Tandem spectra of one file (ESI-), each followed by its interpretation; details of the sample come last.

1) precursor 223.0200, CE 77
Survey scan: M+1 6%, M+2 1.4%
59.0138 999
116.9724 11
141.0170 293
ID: Reads as salt cluster ion (C6H9O6Na2-). It comes off at 6.6 min.

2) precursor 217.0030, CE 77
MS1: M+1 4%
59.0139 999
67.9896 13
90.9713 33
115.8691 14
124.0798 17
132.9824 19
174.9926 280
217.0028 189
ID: Precursor loses C2H2O to 174.9926. Fragments with one fitting formula: 59.0139 C2H3O2-. Formula candidates: C4H11O6P2-, score 0.20. It comes off at 6.6 min.

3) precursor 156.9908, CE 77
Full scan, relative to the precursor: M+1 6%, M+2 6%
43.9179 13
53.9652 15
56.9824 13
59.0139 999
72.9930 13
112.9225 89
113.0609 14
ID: Precursor loses H3PO4 to 59.0139. Fragments with one fitting formula: 59.0139 C2H3O2-. It comes off at 6.6 min.

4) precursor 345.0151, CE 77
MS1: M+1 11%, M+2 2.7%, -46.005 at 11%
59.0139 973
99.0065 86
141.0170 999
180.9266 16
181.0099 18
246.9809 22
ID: Reads as salt cluster ion (C8H13O9Na4-). It comes off at 6.6 min.

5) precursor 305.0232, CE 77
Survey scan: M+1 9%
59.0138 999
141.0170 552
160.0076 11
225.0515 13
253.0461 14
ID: Reads as salt cluster ion (C8H12O8Na3-). This scan alone may not settle the call. It comes off at 6.5 min.

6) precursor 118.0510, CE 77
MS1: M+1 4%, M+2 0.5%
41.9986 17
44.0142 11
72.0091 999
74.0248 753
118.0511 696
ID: Likely threonine, CC(O)C(N)C(=O)O (C4H9NO3, [M-H]-). Likely class: Carboxylic acids and derivatives. It comes off at 6.6 min.
Assigned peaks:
- 72.0091: C2H2NO2- loss of C2H6O
- 74.0248: C2H4NO2- glycinate
- 118.0511: precursor
Structure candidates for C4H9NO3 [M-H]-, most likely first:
- 80% threonine, CC(O)C(N)C(=O)O
- 8% 2,3-dihydroxybutanamide, CC(O)C(O)C(N)=O
- 12% none of these

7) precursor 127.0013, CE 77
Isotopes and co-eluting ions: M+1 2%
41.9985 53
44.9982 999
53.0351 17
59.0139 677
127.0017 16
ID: Reads as salt cluster ion (C3H4O4Na-). It comes off at 6.6 min.

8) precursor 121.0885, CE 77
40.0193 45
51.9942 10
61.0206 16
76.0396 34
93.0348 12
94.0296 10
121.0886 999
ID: Not annotated. The spectrum may be mixed. It comes off at 6.6 min.

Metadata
Organism or sample type: Mus musculus
Acquired on: Thermo orbitrap exploris 240
Run details: time: 24 h; genotype: control (empty vector); material: differentiated brown adipocytes; treatment: 13C-labelled BCAA (Leu, Ile, Val) tracer; chromatography: HILIC; ACQUITY UPLC BEH Amide (100 × 2.1mm, 1.7um); Cell
Project: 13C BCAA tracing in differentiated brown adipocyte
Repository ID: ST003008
